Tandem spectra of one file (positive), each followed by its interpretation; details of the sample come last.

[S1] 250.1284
strong (>30%): 138.0548 [C7H8NO2+] 161.0958
medium (5-30%): 84.0442 [C4H6NO+] 118.0774 [C9H10+•] 120.0569 [C8H8O+•] 126.0548 [C6H8NO2+] 144.0655 [C6H10NO3+] 149.0229 160.1246 162.0995 168.0655 [C8H10NO3+ loss of C2H10O3] 186.0757 [C8H12NO4+ loss of C2H8O2]
Annotation: Tentatively CCOC1OC(CO)C(O)C(O)C1NC(C)=O or a related isomer (C10H19NO6, [M+H]+). Likely class: Organooxygen compounds. Estimated probability 0.51. Elutes at 100 s.
Possible structures for C10H19NO6 [M+H]+ (probability): CCOC1OC(CO)C(O)C(O)C1NC(C)=O (35%); COC1OC(CO)C(O)C(OC)C1NC(C)=O (4%); other (61%)

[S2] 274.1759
strong (>30%): 86.0963 [C5H12N+] 128.0704 [C6H10NO2+] 130.0497 [C5H8NO3+] 157.1333 [C8H17N2O+]
medium (5-30%): 72.0808 [C4H10N+] 84.0443 [C4H6NO+] 97.0281 [C5H5O2+] 105.0334 [C7H5O+] 114.0546 [C5H8NO2+] 126.0549 [C6H8NO2+] 129.1019 [C6H13N2O+] 161.0918 [C6H13N2O3+] 192.0649 238.0701
weak (<5%): 80.0771
Annotation: Ion formula probably C12H24N3O4+. Estimated probability 0.65. Elutes at 102 s.
Possible structures for C12H23N3O4 [M+H]+ (probability): Ile-Ala-Ala, CCC(C)C(N)C(=O)NC(C)C(=O)NC(C)C(=O)O (28%); Leu-Ala-Ala, CC(C)CC(N)C(=O)NC(C)C(=O)NC(C)C(=O)O (11%); other (61%)

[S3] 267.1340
strong (>30%): 86.0963 [C5H12N+] 120.0807 [C8H10N+] 225.9557
medium (5-30%): 74.0599 [C3H8NO+] 98.9842 132.1020 [C6H14NO2+] 154.0333 177.0909 [C11H13O2+ loss of C2H6N2O2] 195.1023 [C11H15O3+ loss of C2H4N2O] 207.9460 249.0533 249.1233 [C13H17N2O3+ loss of H2O] 267.1361 [C13H19N2O4+ precursor]
weak (<5%): 56.9537 123.1571 135.8586
Annotation: Ion formula probably C13H19N2O4+. This spectrum alone may not be enough to confirm it. Estimated probability 0.53. Elutes at 103 s.
Possible structures for C13H18N2O4 [M+H]+ (probability): COC(=O)C(Cc1ccc(O)cc1)NC(=O)C(C)N (18%); other (82%)

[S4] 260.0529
strong (>30%): 88.0391 [C3H6NO2+] 98.9840 [H4O4P+] 173.0207 [C3H10O6P+ loss of C3H5NO2]
medium (5-30%): 60.0445 [C2H6NO+] 70.0287 [C3H4NO+] 85.0282 [C4H5O2+] 86.0963 [C5H12N+] 106.0497 [C3H8NO3+] 132.1016 197.1284
weak (<5%): 242.1501
Annotation: [M+H]+ of C6H14NO8P, probably glycero-3-phosphoserine, NC(COP(=O)(O)OCC(O)CO)C(=O)O. Likely class: Glycerophospholipids. Estimated probability 0.73. Elutes at 104 s.
Possible structures for C6H14NO8P [M+H]+ (probability): glycero-3-phosphoserine, NC(COP(=O)(O)OCC(O)CO)C(=O)O (73%); NC(COP(=O)(O)OC(CO)CO)C(=O)O (5%); other (22%)

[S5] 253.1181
strong (>30%): 120.0806 [C8H10N+] 136.0754 [C8H10NO+]
medium (5-30%): 63.9816 72.0243 74.0602 [C3H8NO+] 121.0602 [C3H9N2O3+] 149.0230 [C8H5O3+] 153.0658 [C7H9N2O2+] 165.0543 [C9H9O3+ loss of C3H8N2O] 182.0820 191.0606 193.9292 211.9171 212.0172
Annotation: Tentatively H-Phe-Ser-OH, NC(Cc1ccccc1)C(=O)NC(CO)C(=O)O or a related isomer (C12H16N2O4, [M+H]+). Likely class: Carboxylic acids and derivatives. Estimated probability 0.57. Elutes at 104 s.
Possible structures for C12H16N2O4 [M+H]+ (probability): H-Phe-Ser-OH, NC(Cc1ccccc1)C(=O)NC(CO)C(=O)O (57%); other (43%)

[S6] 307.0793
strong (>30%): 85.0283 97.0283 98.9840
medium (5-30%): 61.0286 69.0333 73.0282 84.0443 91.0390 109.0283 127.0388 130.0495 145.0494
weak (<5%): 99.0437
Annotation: Small ions: 145.0494 C6H9O4+, 130.0495 C5H8NO3+, 127.0388 C6H7O3+, 109.0283 C6H5O2+, 97.0283 C5H5O2+, 91.0390 C3H7O3+, 85.0283 C4H5O2+, 84.0443 C4H6NO+, 73.0282 C3H5O2+, 69.0333 C4H5O+, 61.0286 C2H5O2+. Elutes at 105 s.

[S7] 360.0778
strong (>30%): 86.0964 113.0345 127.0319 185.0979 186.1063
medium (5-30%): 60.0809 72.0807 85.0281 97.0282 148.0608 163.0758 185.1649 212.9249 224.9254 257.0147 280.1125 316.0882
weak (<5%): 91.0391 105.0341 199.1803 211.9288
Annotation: Candidate ion formulas, none certain: C14H19ClN3O4S+ 0.20. Neutral losses: CO2 to 316.0882. Small ions: 113.0345 C4H5N2O2+, 97.0282 C5H5O2+, 86.0964 C5H12N+, 85.0281 C4H5O2+, 72.0807 C4H10N+, 60.0809 C3H10N+. Commonly read as 86.0964 (leucine or isoleucine immonium), 85.0281 (the acylcarnitine marker), though other structures fit. Elutes at 105 s.

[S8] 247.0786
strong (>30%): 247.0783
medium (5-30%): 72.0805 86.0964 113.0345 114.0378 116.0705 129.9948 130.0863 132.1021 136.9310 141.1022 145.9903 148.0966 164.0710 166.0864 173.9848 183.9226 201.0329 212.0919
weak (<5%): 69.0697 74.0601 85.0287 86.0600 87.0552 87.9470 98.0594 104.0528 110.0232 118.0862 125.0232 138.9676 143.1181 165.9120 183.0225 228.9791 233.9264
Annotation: Small ions: 116.0705 C5H10NO2+, 113.0345 C4H5N2O2+, 110.0232 C5H4NO2+, 87.0552 C3H7N2O+, 86.0600 C4H8NO+, 85.0287 C4H5O2+, 74.0601 C3H8NO+, 72.0805 C4H10N+, 69.0697 C5H9+. Elutes at 105 s.

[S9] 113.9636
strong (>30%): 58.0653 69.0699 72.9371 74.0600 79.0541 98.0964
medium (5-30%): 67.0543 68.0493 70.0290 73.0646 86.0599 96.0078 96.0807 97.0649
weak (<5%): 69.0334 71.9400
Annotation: Unassigned. Elutes at 108 s.

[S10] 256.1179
strong (>30%): 179.0700 [C10H11O3+ loss of C2H7NO2] 210.1118 [C11H16NO3+ loss of CH2O2]
medium (5-30%): 85.0283 [C4H5O2+] 105.0697 [C8H9+] 122.0963 [C8H12N+] 183.0649 [C9H11O4+ loss of C3H7NO] 197.9010 215.9118 256.1188 [C12H18NO5+ precursor]
weak (<5%): 171.9222 185.9014
Annotation: [M+H]+ of C12H17NO5; best candidate, uncertain: CNC(Cc1cc(OC)c(O)c(OC)c1)C(=O)O. Likely class: Carboxylic acids and derivatives. Estimated probability 0.60. Elutes at 109 s.
Possible structures for C12H17NO5 [M+H]+ (probability): CNC(Cc1cc(OC)c(O)c(OC)c1)C(=O)O (60%); other (40%)

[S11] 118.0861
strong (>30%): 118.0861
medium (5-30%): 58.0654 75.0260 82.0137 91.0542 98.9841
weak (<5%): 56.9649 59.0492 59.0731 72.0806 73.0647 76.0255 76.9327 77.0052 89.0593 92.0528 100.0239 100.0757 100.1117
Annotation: Ion formula C5H12NO2+; adduct and structure open. Elutes at 110 s.

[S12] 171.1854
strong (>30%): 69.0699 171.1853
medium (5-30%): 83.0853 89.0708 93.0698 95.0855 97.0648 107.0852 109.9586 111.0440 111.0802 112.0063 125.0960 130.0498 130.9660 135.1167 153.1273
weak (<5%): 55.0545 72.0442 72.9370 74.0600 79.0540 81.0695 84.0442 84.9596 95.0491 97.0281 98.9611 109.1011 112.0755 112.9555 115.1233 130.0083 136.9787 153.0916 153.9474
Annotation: Ion formula probably C10H23N2+. Elutes at 112 s.

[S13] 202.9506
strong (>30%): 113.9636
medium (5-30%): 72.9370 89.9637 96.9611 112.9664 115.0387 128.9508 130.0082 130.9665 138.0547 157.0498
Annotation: Likely inorganic or metal-containing ion. Estimated probability 0.80. Elutes at 121 s.

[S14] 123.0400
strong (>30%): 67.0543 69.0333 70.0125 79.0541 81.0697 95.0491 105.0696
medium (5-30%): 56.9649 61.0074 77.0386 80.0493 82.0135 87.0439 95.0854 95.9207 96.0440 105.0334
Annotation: Small ions: 87.0439 C4H7O2+, 69.0333 C4H5O+, 67.0543 C5H7+. Elutes at 122 s.

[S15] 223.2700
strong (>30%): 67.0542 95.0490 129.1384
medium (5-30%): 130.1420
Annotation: Not annotated. Elutes at 122 s.

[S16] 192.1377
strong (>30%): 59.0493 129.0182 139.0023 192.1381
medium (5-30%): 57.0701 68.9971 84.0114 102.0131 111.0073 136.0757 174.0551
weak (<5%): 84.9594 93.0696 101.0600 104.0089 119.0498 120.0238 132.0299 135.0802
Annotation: Neutral losses: C4H8 to 136.0757. Small ions: 136.0757 C8H10NO+, 135.0802 C9H11O+, 93.0696 C7H9+, 59.0493 C3H7O+, 57.0701 C4H9+. Elutes at 122 s.

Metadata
The study covers: Aspergillaceae sp., Meruliaceae sp.
Acquired on: Q Exactive Plus
Preparation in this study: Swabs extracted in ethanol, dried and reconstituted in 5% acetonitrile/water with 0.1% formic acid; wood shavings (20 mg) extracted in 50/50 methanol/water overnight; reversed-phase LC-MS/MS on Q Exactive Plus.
Sample metadata: method: reverse phase LC-MS/MS, Q Exactive Plus; material: surface swab of wetted wood coupon (microbial growth); extract: ethanol swab extract
Title: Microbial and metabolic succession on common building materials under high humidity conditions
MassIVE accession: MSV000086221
